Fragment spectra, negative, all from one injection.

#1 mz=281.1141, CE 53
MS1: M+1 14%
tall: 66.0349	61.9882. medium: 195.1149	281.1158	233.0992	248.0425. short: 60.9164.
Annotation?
Precursor loses C3H2O3 to 195.1149. Tentative formulas, best first: C13H17N2O5-, score 0.82. Under C13H17N2O5-: fragment formulas: 195.1149 C10H15N2O2-, 66.0349 C4H4N-. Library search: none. Retention 1.7 min.

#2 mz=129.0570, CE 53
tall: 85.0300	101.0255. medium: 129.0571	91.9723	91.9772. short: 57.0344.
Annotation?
Precursor loses C2H4 to 101.0255. No confident formula. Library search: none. The spectrum may be mixed. Retention 1.8 min.

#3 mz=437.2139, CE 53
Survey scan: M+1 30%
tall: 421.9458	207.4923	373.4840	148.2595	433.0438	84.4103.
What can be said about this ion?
Ion formula C18H33N2O10-; adduct and structure open. A better scan would help confirm this. Much of the strong signal is not assigned to this ion. Retention 1.8 min.

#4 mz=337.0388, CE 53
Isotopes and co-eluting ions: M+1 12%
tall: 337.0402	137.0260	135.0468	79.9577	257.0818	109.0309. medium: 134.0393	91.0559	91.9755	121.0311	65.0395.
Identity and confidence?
Ion formula C15H13O7S-; adduct and structure open. A better scan would help confirm this. Retention 1.8 min.

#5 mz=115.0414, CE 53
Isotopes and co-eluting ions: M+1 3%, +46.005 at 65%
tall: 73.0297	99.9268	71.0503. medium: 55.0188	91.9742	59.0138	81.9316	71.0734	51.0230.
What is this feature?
Tentative composition C5H7O3-. (p = 0.70). Retention 1.9 min.
Peaks:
55.0188 C3H3O- (C2H4O2 lost)
59.0138 C2H3O2- (C3H4O lost)
71.0503 C4H7O- (CO2 lost)
73.0297 C3H5O2- (C2H2O lost)

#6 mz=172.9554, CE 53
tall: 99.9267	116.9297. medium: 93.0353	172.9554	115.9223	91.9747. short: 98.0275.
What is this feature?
Reads as inorganic or metal-containing ion. (p = 0.80). Retention 2.1 min.

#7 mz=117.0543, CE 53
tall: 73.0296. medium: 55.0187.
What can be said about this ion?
Likely formula C5H10O3 ([M-H]-, ion C5H9O3-). (p = 0.81) The spectrum may be mixed. Retention 2.1 min.
Structure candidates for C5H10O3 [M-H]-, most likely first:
3-Hydroxy-2-methyl-[S-(R,R)]-butanoic acid, CC(O)C(C)C(=O)O: 0.32
pent-1-ene-2,3,4-triol, C=C(O)C(O)C(C)O: 0.06
2-methylbut-3-ene-1,2,3-triol, C=C(O)C(C)(O)CO: 0.05
something else: 0.57
Peaks:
55.0187 C3H3O- (C2H6O2 lost)
73.0296 C3H5O2- (C2H4O lost)

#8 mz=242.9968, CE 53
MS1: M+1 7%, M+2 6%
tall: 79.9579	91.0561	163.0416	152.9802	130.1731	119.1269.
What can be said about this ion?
Tentative composition C9H7O6S-. A better scan would help confirm this. (p = 0.73). Retention 2.2 min.
Peaks:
91.0561 C7H7-

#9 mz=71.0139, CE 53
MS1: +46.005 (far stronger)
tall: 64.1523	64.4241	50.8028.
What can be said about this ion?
Tentative composition C3H3O2-. This ion alone may not settle the call. Much of the strong signal is not assigned to this ion. Retention 2.2 min.

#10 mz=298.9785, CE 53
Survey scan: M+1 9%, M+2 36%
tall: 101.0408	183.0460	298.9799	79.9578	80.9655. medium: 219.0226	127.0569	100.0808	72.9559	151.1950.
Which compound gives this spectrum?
Tentative composition C12H8ClO5S-. Class: Organic sulfuric acids and derivatives. (p = 0.64). Retention 2.3 min.
Peaks:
80.9655 HO3S-
101.0408 C8H5-
183.0460 C12H7O2-
219.0226 C12H8ClO2- (SO3 lost)
298.9799 precursor

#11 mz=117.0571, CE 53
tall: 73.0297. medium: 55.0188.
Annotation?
No confident formula. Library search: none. The spectrum may be mixed. Retention 2.3 min.

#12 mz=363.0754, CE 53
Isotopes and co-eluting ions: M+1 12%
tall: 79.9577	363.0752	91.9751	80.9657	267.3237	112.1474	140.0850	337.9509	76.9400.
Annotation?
Reads as inorganic or metal-containing ion. (p = 0.65). Retention 2.5 min.

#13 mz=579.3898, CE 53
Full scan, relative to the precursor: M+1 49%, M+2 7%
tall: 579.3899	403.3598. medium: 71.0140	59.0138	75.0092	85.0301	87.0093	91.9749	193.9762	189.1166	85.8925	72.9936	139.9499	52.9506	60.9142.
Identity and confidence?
Likely formula C33H56O8 ([M-H]-, ion C33H55O8-). A better scan would help confirm this. (p = 0.88). Retention 2.6 min.
Structure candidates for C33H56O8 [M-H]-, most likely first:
CCCCCCCCCCCCCCCCCCCCCc1cc(O)cc(OC2OC(C(=O)O)C(O)C(O)C2O)c1 (in silico): 0.15
something else: 0.85
Peaks:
59.0138 C2H3O2-
71.0140 C3H3O2-
72.9936 C2HO3-
75.0092 C2H3O3-
85.0301 C4H5O2-
87.0093 C3H3O3-
403.3598 C27H47O2-
579.3899 precursor

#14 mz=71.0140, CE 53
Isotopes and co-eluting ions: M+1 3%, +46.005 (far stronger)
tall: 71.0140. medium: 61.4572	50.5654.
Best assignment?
Tentative composition C3H3O2-. May be an in-source fragment. Retention 2.7 min.

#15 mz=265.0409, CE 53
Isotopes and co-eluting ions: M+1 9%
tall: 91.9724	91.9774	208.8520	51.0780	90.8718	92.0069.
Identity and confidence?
Reads as inorganic or metal-containing ion. (p = 0.65). Retention 2.7 min.

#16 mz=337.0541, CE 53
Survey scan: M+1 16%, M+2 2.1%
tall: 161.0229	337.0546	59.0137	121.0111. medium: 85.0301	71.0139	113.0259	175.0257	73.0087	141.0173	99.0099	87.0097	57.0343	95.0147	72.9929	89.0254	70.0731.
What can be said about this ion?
Likely formula C13H13F3O7 ([M-H]-, ion C13H12F3O7-). (p = 0.80). Retention 2.8 min.
Structure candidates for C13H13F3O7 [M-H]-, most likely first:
O=C(O)C1OC(Oc2cccc(C(F)(F)F)c2)C(O)C(O)C1O (in silico): 0.09
O=C(O)C1OC(Oc2ccc(C(F)(F)F)cc2)C(O)C(O)C1O (in silico): 0.05
O=C(O)C1OC(Oc2ccccc2C(F)(F)F)C(O)C(O)C1O (in silico): 0.03
something else: 0.83
Peaks:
57.0343 C3H5O-
59.0137 C2H3O2-
71.0139 C3H3O2-
72.9929 C2HO3-
85.0301 C4H5O2-
87.0097 C3H3O3-
89.0254 C3H5O3-
113.0259 C2H6FO4-
121.0111 C4H3F2O2-
141.0173 C4H4F3O2-
161.0229 C7H4F3O-
337.0546 precursor

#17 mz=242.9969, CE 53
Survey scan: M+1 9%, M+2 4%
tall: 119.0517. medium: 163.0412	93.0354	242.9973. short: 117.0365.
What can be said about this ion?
Likely formula C9H8O6S ([M-H]-, ion C9H7O6S-). Retention 2.8 min.

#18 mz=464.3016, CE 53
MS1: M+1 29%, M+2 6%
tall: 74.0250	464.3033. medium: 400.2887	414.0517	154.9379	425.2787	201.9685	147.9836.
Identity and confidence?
Tentative composition C26H42NO6-. Class: Steroids and steroid derivatives. (p = 0.62). Retention 2.9 min.
Structure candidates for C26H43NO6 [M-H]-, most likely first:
CC(CCC(=O)NCC(=O)O)C1CCC2C3CC(O)C4CC(O)CCC4(C)C3CC(O)C12C: 0.11
glycohyocholic acid, CC(CCC(=O)NCC(=O)O)C1CCC2C3C(O)C(O)C4CC(O)CCC4(C)C3CCC12C: 0.03
something else: 0.86
Peaks:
74.0250 C2H4NO2-
464.3033 precursor

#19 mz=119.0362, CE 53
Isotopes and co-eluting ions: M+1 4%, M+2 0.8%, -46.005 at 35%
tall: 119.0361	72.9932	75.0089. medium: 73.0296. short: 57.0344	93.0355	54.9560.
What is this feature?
No confident formula. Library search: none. Retention 2.9 min.

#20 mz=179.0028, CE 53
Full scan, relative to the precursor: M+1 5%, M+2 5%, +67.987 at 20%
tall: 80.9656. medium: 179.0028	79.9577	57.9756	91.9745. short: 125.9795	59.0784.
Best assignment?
Reads as inorganic or metal-containing ion. (p = 0.80). Retention 3.0 min.

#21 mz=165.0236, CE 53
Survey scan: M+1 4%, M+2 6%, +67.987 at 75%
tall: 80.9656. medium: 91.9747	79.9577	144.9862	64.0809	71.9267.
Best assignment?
Likely formula C5H10O4S ([M-H]-, ion C5H9O4S-). (p = 0.82). Retention 3.1 min.
Peaks:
80.9656 HO3S- (C5H8O lost)

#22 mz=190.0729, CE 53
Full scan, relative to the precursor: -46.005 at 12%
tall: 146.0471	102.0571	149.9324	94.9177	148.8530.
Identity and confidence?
Tentative composition C8H8N5O-. A better scan would help confirm this. Much of the strong signal is not assigned to this ion. Retention 3.1 min.

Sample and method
Source: Rattus norvegicus
Mass spectrometer: Thermo Q Exactive Orbitrap
Dose: 15 mg/kg/day
Material: serum
Time: 3 weeks treatment
Health: control (group housed)
Treatment: fluoxetine
This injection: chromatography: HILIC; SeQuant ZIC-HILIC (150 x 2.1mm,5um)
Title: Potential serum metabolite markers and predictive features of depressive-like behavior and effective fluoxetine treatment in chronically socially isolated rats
